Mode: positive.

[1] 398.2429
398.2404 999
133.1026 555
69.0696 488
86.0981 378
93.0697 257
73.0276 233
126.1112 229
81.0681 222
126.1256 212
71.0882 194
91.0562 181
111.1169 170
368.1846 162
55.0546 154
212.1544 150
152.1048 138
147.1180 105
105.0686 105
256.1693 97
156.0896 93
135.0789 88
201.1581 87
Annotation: Fragments with one fitting formula: 111.1169 C8H15+, 93.0697 C7H9+, 73.0276 C3H5O2+, 69.0696 C5H9+, 55.0546 C4H7+. RT = 4.3 min

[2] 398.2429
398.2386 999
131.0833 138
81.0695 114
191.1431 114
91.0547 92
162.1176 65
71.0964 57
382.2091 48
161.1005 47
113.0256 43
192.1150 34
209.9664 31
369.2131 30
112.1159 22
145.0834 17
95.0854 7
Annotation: Best ion formula, uncertain: C21H33N3NaO3+. This ion alone may not settle the call. RT = 4.6 min.
Fragment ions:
m/z 81.0695 C6H9+
m/z 91.0547 C7H7+
m/z 95.0854 C7H11+
m/z 191.1431 C13H19O+
m/z 369.2131 C20H30N2NaO3+ (CH3N lost)
m/z 382.2091 C20H29N3NaO3+ (CH4 lost)
m/z 398.2386 C21H33N3NaO3+ (precursor)

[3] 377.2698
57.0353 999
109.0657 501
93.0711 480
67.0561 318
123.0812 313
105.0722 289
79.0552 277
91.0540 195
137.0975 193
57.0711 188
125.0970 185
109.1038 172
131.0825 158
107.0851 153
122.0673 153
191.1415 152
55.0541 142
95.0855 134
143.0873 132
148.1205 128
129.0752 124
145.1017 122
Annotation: Best ion formula, uncertain: C23H37O4+. RT = 4.3 min

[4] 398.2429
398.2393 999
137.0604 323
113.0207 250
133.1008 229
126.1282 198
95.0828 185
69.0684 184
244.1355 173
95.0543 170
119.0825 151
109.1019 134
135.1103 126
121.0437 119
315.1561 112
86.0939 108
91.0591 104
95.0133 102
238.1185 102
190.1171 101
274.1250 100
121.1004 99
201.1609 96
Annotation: Fragments with one fitting formula: 126.1282 C8H16N+, 109.1019 C8H13+, 95.0133 C5H3O2+, 69.0684 C5H9+. RT = 4.4 min

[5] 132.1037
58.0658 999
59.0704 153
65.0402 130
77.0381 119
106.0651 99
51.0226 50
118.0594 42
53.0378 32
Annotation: Fragments with one fitting formula: 58.0658 C3H8N+. RT = 4.5 min

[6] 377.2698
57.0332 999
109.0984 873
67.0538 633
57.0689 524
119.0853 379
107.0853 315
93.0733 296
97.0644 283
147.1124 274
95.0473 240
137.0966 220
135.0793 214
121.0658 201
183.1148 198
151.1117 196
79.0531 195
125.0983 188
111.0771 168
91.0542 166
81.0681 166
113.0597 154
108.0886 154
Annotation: Best ion formula, uncertain: C23H37O4+. A better scan would help confirm this. RT = 4.4 min.
Fragment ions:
m/z 57.0332 C3H5O+
m/z 57.0689 C4H9+
m/z 67.0538 C5H7+
m/z 79.0531 C6H7+
m/z 91.0542 C7H7+
m/z 97.0644 C6H9O+
m/z 107.0853 C8H11+
m/z 113.0597 C6H9O2+
m/z 119.0853 C9H11+
m/z 121.0658 C8H9O+
m/z 135.0793 C9H11O+
m/z 137.0966 C9H13O+
m/z 151.1117 C10H15O+

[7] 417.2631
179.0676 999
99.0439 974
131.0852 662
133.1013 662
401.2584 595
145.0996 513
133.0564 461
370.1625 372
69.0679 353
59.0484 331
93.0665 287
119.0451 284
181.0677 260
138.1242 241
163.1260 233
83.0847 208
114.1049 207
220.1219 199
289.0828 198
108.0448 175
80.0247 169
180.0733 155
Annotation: Best ion formula, uncertain: C25H37O5+. Some main peaks are unassigned, so the spectrum may be mixed. RT = 4.3 min

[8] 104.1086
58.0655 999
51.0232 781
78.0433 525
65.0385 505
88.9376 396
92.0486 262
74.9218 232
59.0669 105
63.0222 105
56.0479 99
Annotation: Fragments with one fitting formula: 58.0655 C3H8N+. RT = 4.3 min

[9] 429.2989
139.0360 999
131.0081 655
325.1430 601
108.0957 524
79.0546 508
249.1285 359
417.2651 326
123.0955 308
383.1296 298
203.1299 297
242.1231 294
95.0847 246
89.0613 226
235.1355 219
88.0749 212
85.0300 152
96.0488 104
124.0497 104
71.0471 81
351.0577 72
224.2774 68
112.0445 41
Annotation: Fragments with one fitting formula: 88.0749 C4H10NO+, 79.0546 C6H7+. RT = 4.5 min

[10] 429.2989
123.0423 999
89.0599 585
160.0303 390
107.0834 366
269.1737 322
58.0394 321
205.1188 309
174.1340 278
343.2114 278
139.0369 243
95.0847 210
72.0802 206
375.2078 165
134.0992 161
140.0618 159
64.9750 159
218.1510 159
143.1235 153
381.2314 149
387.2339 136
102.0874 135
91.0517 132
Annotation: Fragments with one fitting formula: 89.0599 C4H9O2+, 72.0802 C4H10N+. Possible markers: 89.0599 (polyethylene glycol unit). RT = 4.5 min

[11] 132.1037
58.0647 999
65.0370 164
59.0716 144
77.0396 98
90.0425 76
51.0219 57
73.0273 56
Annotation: No confident match or formula. RT = 4.5 min

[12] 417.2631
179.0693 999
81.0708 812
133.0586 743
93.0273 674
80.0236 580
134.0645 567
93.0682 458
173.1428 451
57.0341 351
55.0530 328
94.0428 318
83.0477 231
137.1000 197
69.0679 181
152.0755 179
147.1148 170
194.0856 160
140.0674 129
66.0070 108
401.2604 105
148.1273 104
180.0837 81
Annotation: Best ion formula, uncertain: C25H37O5+. Some main peaks are unassigned, so the spectrum may be mixed. RT = 4.2 min

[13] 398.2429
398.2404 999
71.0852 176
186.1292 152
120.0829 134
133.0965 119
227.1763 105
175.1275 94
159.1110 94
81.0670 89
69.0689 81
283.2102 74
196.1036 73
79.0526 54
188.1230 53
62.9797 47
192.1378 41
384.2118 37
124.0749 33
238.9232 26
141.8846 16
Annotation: Fragments with one fitting formula: 71.0852 C5H11+, 69.0689 C5H9+. RT = 4.6 min

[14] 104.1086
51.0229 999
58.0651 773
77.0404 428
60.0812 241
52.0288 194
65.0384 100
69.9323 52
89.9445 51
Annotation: Fragments with one fitting formula: 60.0812 C3H10N+, 58.0651 C3H8N+. RT = 4.6 min

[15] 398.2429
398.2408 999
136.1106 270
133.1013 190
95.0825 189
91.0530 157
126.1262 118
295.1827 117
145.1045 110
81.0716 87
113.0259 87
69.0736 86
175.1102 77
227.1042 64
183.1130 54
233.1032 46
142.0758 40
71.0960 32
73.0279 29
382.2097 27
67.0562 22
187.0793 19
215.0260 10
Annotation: Fragments with one fitting formula: 133.1013 C10H13+, 126.1262 C8H16N+, 73.0279 C3H5O2+. RT = 4.4 min

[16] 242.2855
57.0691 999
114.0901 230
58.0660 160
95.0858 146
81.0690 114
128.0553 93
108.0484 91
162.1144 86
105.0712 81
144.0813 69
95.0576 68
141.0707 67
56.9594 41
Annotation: The ion is C16H36N+. Likely class: Organonitrogen compounds. A better scan would help confirm this. RT = 4.4 min.
Fragment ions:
m/z 57.0691 C4H9+
m/z 58.0660 C3H8N+

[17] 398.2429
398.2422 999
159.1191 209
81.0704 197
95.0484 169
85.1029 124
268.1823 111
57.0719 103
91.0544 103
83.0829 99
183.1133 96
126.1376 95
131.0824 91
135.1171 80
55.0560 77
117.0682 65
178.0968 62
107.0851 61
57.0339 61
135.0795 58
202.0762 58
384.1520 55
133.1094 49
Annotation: Best ion formula, uncertain: C23H32N3O3+. RT = 4.4 min.
Chance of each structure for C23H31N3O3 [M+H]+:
O=C(O)CCCCON=C(C1CCCCC1)C(Cc1ccccc1)n1ccnc1 0.39
none of these 0.61
Fragment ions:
m/z 57.0339 C3H5O+
m/z 81.0704 C6H9+
m/z 91.0544 C7H7+
m/z 95.0484 C6H7O+
m/z 107.0851 C8H11+
m/z 117.0682 C9H9+
m/z 131.0824 C5H11N2O2+
m/z 135.0795 C9H11O+
m/z 135.1171 C10H15+
m/z 178.0968 C9H12N3O+
m/z 183.1133 C9H15N2O2+
m/z 398.2422 C23H32N3O3+ (precursor)

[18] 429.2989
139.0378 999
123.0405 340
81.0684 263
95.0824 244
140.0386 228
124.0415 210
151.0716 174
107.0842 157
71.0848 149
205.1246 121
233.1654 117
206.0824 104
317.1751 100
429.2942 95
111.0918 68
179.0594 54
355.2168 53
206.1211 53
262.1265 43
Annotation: Fragments with one fitting formula: 111.0918 C6H11N2+, 71.0848 C5H11+. RT = 4.5 min

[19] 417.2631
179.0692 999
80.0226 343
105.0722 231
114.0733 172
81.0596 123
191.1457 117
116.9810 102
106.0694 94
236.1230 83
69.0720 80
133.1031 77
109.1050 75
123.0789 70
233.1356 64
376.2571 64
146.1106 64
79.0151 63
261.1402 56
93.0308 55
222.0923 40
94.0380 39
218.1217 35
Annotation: Best ion formula, uncertain: C25H37O5+. A better scan would help confirm this. RT = 4.3 min.
Fragment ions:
m/z 116.9810 C3HO5+
m/z 123.0789 C8H11O+
m/z 179.0692 C10H11O3+

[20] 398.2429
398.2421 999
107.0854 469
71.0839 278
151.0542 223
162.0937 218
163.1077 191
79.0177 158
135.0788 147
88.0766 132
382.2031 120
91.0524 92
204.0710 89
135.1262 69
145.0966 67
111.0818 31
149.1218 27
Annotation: Fragments with one fitting formula: 107.0854 C8H11+, 88.0766 C4H10NO+, 79.0177 C5H3O+. RT = 4.5 min

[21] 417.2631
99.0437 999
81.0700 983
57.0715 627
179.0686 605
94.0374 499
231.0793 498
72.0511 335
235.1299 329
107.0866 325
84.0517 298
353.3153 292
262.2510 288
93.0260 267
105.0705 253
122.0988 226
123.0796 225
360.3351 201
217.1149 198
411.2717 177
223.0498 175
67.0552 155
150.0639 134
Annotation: Best ion formula, uncertain: C25H37O5+. Some main peaks are unassigned, so the spectrum may be mixed. RT = 4.4 min

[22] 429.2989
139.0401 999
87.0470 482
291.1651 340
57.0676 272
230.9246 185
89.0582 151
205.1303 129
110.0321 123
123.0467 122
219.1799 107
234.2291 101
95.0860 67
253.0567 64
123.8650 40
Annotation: Fragments with one fitting formula: 95.0860 C7H11+, 89.0582 C4H9O2+. Possible markers: 89.0582 (polyethylene glycol unit). RT = 4.5 min

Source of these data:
Study organism: Marine sponges, algae and tunicates
Study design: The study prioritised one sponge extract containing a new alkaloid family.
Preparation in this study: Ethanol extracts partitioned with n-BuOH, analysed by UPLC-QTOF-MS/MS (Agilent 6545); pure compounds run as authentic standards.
This injection: method: UPLC-QTOF MS/MS, Agilent 6545; material: marine sponge n-BuOH extract; extract: n-BuOH partition of EtOH extract
Project: Marine Specimens Lab
MassIVE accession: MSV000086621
